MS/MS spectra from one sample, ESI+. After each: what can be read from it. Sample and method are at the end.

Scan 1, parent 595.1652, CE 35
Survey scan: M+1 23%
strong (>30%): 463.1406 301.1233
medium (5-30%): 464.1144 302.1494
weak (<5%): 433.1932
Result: Tentative composition C27H31O15+. A better scan would help confirm this. Observed at 46.5 min.

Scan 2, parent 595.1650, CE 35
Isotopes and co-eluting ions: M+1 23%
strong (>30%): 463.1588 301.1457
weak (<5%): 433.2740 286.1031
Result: Tentative composition C27H31O15+. A better scan would help confirm this. Observed at 46.6 min.

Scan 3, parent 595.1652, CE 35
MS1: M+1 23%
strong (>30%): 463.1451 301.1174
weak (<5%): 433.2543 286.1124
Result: Tentative composition C27H31O15+. A better scan would help confirm this. Some main peaks are unassigned, so the spectrum may be mixed. Observed at 46.5 min.

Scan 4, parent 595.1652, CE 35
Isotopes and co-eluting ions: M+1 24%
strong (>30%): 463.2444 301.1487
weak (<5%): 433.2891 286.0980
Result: Composition C27H31O15+; not identified further. A better scan would help confirm this. Observed at 46.5 min.

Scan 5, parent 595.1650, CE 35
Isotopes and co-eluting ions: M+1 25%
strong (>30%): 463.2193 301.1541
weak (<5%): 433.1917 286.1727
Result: Tentative composition C27H31O15+. A better scan would help confirm this. Some main peaks are unassigned, so the spectrum may be mixed. Observed at 46.4 min.

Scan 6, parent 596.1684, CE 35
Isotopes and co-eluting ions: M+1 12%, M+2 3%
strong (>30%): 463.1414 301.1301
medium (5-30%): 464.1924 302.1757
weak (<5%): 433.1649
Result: Composition C27H31O15+; not identified further. What was isolated is the M+1 isotope of that ion. Observed at 46.3 min.

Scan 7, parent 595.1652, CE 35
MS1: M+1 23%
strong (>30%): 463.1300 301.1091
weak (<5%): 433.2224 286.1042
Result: Tentative composition C27H31O15+. A better scan would help confirm this. Observed at 46.5 min.

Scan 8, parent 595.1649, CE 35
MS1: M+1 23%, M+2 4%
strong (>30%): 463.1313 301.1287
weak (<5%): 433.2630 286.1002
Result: Composition C27H31O15+; not identified further. A better scan would help confirm this. Observed at 46.4 min.
Ranked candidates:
COc1cc(OC2OC(COC3OCC(O)C(O)C3O)C(O)C(O)C2O)c2c(-c3ccc(O)c(O)c3)cc(=O)oc2c1 as [M+H]+ 11%
Peonidin 3-O-sambubioside, COc1cc(-c2[o+]c3cc(O)cc(O)c3cc2OC2OC(CO)C(O)C(O)C2OC2OCC(O)C(O)C2O)ccc1O as [M]+ 8%
3'-Methoxyapiin, COc1cc(-c2cc(=O)c3c(O)cc(OC4OC(CO)C(O)C(O)C4OC4OCC(O)(CO)C4O)cc3o2)ccc1O as [M+H]+ 4%
none of these 77%

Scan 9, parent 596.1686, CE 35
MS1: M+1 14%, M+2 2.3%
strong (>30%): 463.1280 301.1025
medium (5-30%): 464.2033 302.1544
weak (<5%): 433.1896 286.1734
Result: Tentative composition C27H31O15+. What was isolated is the M+1 isotope of that ion. Observed at 46.5 min.

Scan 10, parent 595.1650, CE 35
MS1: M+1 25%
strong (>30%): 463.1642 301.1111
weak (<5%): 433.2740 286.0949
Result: Tentative composition C27H31O15+. A better scan would help confirm this. Observed at 46.4 min.

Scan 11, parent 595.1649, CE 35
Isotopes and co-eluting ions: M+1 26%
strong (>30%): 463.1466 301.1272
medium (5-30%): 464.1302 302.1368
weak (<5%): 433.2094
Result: Composition C27H31O15+; not identified further. A better scan would help confirm this. Observed at 46.4 min.

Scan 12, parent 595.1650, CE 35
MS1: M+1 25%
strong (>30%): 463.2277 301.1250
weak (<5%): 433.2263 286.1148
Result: Tentative composition C27H31O15+. A better scan would help confirm this. Observed at 46.5 min.

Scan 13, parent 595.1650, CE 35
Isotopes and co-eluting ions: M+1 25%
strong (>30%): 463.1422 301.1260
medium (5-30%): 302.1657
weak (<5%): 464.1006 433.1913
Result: Tentative composition C27H31O15+. A better scan would help confirm this. Observed at 46.4 min.

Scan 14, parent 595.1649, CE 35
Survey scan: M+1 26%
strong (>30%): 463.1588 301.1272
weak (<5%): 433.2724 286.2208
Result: Tentative composition C27H31O15+. A better scan would help confirm this. Observed at 46.3 min.

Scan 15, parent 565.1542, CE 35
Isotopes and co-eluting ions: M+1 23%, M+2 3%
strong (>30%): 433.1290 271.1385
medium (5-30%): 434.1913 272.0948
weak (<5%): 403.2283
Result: Tentative composition C26H29O14+. A better scan would help confirm this. Observed at 46.3 min.

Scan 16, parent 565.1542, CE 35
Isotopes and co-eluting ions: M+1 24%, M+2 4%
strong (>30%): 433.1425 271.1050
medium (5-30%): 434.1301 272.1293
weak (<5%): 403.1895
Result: Tentative composition C26H29O14+. A better scan would help confirm this. Observed at 46.4 min.

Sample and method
Listed for the study as a whole: Petroselinum crispum, blank sample
Acquired on: LTQ-FT (Thermo Fisher Scientific)
Sample metadata: treatment: cultivation shelf grown; tissue: root; organism: Petroselinum crispum; cultivar: Paramount
Data set: LC-MS analysis of parsley
Repository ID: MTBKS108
